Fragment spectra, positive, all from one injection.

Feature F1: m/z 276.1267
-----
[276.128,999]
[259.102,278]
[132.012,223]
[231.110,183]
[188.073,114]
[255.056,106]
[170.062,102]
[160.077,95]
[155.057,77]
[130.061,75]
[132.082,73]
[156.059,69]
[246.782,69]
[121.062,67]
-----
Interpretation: Best ion formula, uncertain: C12H22NO4S+. This scan alone may not settle the call. Retention time: 4.2 min.

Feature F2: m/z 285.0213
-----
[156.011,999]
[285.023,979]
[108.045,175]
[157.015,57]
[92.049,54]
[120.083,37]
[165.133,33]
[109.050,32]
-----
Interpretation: [M+H]+ of C10H9ClN4O2S; best candidate, uncertain: Sulfachloropyridazine, Nc1ccc(S(=O)(=O)Nc2ccc(Cl)nn2)cc1. This scan alone may not settle the call. Confidence 0.52. Retention time: 3.9 min.
Candidates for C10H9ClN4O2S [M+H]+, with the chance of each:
- Sulfachloropyridazine, Nc1ccc(S(=O)(=O)Nc2ccc(Cl)nn2)cc1: 52%
- Sulfaclozine, Nc1ccc(S(=O)(=O)Nc2cncc(Cl)n2)cc1: 34%
- sulfachlorpyrazine, Nc1ccc(S(=O)(=O)Nc2cnc(Cl)cn2)cc1: 3%
- none of these: 11%
Peak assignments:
- m/z 285.023 C10H10ClN4O2S+ (precursor)
- m/z 156.011 C6H6NO2S+
- m/z 108.045 C6H6NO+
- m/z 92.049 C6H6N+

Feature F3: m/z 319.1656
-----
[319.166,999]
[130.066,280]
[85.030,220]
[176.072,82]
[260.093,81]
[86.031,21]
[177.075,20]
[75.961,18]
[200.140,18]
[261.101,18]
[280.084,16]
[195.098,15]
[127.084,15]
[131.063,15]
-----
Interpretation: C17H23N2O4+; most likely C17H22N2O4 as [M+H]+. No structure assigned. Confidence 0.82. Retention time: 3.8 min.
Candidates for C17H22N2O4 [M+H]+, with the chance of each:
- C[N+](C)(C)CC(CC(=O)[O-])OC(=O)Cc1c[nH]c2ccccc12: 32%
- C[N+](C)(C)CC(CC(=O)[O-])OC(=O)Cn1ccc2ccccc21 (in silico): 4%
- none of these: 64%
Peak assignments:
- m/z 319.166 C17H23N2O4+ (precursor)
- m/z 260.093 C14H14NO4+ (C3H9N lost)
- m/z 176.072 C10H10NO2+
- m/z 130.066 C9H8N+
- m/z 85.030 C4H5O2+

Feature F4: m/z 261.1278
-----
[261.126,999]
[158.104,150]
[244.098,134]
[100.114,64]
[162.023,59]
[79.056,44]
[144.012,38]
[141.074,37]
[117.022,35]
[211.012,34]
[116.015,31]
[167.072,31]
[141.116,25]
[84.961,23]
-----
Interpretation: No confident match or formula. Retention time: 4.5 min.

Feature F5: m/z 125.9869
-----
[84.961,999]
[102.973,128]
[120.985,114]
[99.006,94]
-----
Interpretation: Probably not a sample metabolite as such: calcium adduct ion, CaC3H4NO2+. Confidence 0.65. Retention time: 2.0 min.

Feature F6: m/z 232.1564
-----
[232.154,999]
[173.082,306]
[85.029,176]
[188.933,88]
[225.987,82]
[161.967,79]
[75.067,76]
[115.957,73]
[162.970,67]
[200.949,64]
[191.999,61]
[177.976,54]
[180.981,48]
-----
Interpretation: Losses from the precursor: C3H9N to 173.082. Small ions: 85.029 C4H5O2+. Retention time: 1.4 min.

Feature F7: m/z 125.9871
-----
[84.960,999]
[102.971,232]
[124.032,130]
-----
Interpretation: Probably not a sample metabolite as such: calcium adduct ion, CaC3H4NO2+. This scan alone may not settle the call. Confidence 0.84. Retention time: 2.3 min.

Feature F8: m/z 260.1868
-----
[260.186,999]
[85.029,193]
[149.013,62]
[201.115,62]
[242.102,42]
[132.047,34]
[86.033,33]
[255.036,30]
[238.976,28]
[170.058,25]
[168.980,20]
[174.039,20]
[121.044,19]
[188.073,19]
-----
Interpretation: Best ion formula, uncertain: C13H26NO4+. Retention time: 3.9 min.

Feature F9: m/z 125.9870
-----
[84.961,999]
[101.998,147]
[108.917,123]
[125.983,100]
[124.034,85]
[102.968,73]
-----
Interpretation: Reads as inorganic or metal-containing ion. Confidence 0.65. Retention time: 1.8 min.

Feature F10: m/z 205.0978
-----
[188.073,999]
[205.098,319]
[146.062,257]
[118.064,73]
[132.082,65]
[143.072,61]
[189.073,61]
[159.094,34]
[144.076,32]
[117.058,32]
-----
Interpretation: Composition C11H13N2O2+; not identified further. This scan alone may not settle the call. Retention time: 2.1 min.

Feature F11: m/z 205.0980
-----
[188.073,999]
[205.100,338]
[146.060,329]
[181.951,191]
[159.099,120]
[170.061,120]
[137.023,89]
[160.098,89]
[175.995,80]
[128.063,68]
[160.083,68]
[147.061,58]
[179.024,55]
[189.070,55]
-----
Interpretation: Composition C11H13N2O2+; not identified further. This scan alone may not settle the call. Retention time: 1.5 min.

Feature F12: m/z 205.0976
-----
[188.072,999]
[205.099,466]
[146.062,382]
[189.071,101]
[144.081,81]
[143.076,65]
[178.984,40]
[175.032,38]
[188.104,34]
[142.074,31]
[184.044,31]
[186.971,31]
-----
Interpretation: Likely Tryptophan, NC(Cc1c[nH]c2ccccc12)C(=O)O (C11H12N2O2, [M+H]+). This scan alone may not settle the call. Confidence 0.75. Retention time: 2.7 min.
Candidates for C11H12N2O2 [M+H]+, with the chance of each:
- Tryptophan, NC(Cc1c[nH]c2ccccc12)C(=O)O: 75%
- 2-(1H-indol-3-ylmethylamino)acetic acid, O=C(O)CNCc1c[nH]c2ccccc12: 3%
- none of these: 22%
Peak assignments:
- m/z 205.099 C11H13N2O2+ (precursor)
- m/z 188.072 C11H10NO2+ (NH3 lost)
- m/z 146.062 C9H8NO+ (C2H5NO lost)
- m/z 144.081 C10H10N+ (CH3NO2 lost)

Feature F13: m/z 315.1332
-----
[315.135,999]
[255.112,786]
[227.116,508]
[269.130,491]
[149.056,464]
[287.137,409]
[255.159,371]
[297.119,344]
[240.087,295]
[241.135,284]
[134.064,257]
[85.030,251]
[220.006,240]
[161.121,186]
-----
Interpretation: Best ion formula, uncertain: C17H19N2O4+. This scan alone may not settle the call. Retention time: 5.7 min.

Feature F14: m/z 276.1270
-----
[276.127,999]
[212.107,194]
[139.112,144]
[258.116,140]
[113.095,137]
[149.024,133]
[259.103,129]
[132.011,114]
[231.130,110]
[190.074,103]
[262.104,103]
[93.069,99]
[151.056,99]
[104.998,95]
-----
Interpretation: Best ion formula, uncertain: C12H22NO4S+. This scan alone may not settle the call. Retention time: 4.0 min.

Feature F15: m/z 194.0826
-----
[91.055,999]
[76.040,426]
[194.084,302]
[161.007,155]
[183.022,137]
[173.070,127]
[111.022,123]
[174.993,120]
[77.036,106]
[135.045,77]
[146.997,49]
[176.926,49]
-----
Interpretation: [M+H]+ of C10H11NO3; best candidate, uncertain: Phenylacetylglycine, O=C(O)CNC(=O)Cc1ccccc1. This scan alone may not settle the call. Confidence 0.58. Retention time: 3.4 min.
Candidates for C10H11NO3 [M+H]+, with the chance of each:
- Phenylacetylglycine, O=C(O)CNC(=O)Cc1ccccc1: 58%
- none of these: 42%
Peak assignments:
- m/z 194.084 C10H12NO3+ (precursor)
- m/z 135.045 C8H7O2+ (C2H5NO lost)
- m/z 91.055 C7H7+
- m/z 76.040 C2H6NO2+

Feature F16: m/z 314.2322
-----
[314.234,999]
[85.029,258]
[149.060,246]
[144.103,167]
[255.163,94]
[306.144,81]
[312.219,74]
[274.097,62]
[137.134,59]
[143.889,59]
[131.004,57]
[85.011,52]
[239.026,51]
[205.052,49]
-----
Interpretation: Best ion formula, uncertain: C17H32NO4+. This scan alone may not settle the call. Retention time: 5.4 min.

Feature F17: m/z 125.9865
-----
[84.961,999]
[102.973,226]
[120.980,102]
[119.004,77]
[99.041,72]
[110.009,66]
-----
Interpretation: Probably not a sample metabolite as such: calcium adduct ion, CaC3H4NO2+. Confidence 0.65. Retention time: 2.3 min.

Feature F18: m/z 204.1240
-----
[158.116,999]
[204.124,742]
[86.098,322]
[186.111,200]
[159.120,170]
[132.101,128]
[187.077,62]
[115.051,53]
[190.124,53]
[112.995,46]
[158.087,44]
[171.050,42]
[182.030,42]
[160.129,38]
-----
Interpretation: Composition C9H18NO4+; not identified further. This scan alone may not settle the call. Retention time: 3.9 min.

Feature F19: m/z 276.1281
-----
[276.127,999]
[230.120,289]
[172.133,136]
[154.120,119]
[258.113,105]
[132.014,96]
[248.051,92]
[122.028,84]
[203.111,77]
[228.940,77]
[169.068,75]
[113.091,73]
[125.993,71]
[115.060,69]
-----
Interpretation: Best ion formula, uncertain: C12H22NO4S+. This scan alone may not settle the call. Retention time: 4.0 min.

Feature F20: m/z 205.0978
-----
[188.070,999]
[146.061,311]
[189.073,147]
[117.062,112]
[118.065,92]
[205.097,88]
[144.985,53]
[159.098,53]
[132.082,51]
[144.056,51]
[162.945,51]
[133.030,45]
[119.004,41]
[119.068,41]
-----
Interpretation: Composition C11H13N2O2+; not identified further. This scan alone may not settle the call. Retention time: 2.7 min.

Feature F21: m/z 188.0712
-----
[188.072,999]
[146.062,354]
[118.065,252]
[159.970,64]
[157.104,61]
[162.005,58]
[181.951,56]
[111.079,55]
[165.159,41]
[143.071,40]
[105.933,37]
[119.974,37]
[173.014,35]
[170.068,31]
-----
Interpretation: Composition C11H10NO2+; not identified further. Retention time: 1.6 min.

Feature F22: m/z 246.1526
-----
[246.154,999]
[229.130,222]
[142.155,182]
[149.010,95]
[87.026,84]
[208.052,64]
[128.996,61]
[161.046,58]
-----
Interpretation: Best ion formula, uncertain: C12H24NO2S+. This scan alone may not settle the call. Retention time: 5.8 min.

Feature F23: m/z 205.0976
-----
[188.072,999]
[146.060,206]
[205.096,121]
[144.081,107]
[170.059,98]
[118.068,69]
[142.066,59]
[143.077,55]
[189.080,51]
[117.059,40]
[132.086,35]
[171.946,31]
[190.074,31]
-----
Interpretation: Likely Tryptophan, NC(Cc1c[nH]c2ccccc12)C(=O)O (C11H12N2O2, [M+H]+). Likely class: Indoles and derivatives. This scan alone may not settle the call. Confidence 0.75. Retention time: 2.7 min.
Candidates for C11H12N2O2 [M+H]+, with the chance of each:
- Tryptophan, NC(Cc1c[nH]c2ccccc12)C(=O)O: 75%
- 2-(1H-indol-3-ylmethylamino)acetic acid, O=C(O)CNCc1c[nH]c2ccccc12: 3%
- none of these: 22%
Peak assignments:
- m/z 205.096 C11H13N2O2+ (precursor)
- m/z 188.072 C11H10NO2+ (NH3 lost)
- m/z 146.060 C9H8NO+ (C2H5NO lost)
- m/z 144.081 C10H10N+ (CH3NO2 lost)
- m/z 142.066 C10H8N+ (CH5NO2 lost)

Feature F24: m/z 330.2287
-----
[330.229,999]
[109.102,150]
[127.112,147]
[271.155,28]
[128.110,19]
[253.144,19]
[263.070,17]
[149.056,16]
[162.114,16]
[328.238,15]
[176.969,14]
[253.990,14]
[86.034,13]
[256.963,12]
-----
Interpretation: C17H32NO5+; most likely C17H31NO5 as [M+H]+. No structure assigned. Confidence 0.76. Retention time: 4.7 min.
Peak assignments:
- m/z 330.229 C17H32NO5+ (precursor)
- m/z 271.155 C14H23O5+ (C3H9N lost)
- m/z 253.144 C14H21O4+ (C3H11NO lost)
- m/z 162.114 C7H16NO3+
- m/z 127.112 C8H15O+
- m/z 109.102 C8H13+

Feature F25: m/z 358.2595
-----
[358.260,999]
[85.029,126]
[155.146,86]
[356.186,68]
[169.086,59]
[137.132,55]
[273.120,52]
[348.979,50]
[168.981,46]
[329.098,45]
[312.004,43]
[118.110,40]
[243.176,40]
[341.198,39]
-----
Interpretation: Best ion formula, uncertain: C19H36NO5+. Retention time: 5.7 min.

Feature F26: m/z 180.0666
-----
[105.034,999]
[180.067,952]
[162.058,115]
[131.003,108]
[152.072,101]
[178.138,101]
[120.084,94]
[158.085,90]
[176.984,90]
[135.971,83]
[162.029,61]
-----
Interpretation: Likely Hippuric acid, O=C(O)CNC(=O)c1ccccc1 (C9H9NO3, [M+H]+). This scan alone may not settle the call. Confidence 0.74. Retention time: 3.1 min.
Candidates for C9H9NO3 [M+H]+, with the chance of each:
- Hippuric acid, O=C(O)CNC(=O)c1ccccc1: 74%
- none of these: 26%
Peak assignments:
- m/z 180.067 C9H10NO3+ (precursor)
- m/z 152.072 C8H10NO2+ (CO lost)
- m/z 105.034 C7H5O+ benzoyl

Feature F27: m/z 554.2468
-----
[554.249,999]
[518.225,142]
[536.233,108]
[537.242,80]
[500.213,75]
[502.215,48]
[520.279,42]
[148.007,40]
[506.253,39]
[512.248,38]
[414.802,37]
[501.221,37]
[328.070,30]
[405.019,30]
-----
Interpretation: Losses from the precursor: 2 H2O to 518.225. Retention time: 5.6 min.

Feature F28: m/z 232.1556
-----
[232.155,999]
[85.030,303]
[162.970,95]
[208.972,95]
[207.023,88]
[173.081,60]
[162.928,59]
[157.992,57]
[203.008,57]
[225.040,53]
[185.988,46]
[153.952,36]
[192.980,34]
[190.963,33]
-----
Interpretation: Best ion formula, uncertain: C11H22NO4+. Retention time: 1.5 min.

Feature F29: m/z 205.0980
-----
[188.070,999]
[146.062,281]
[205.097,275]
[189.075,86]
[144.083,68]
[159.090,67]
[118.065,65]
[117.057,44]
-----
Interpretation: Best ion formula, uncertain: C11H13N2O2+. This scan alone may not settle the call. Retention time: 2.2 min.

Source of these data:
Organism: Mus musculus
Mass spectrometer: maXis
Material: placenta
Treatment: saline, no Streptococcus
Data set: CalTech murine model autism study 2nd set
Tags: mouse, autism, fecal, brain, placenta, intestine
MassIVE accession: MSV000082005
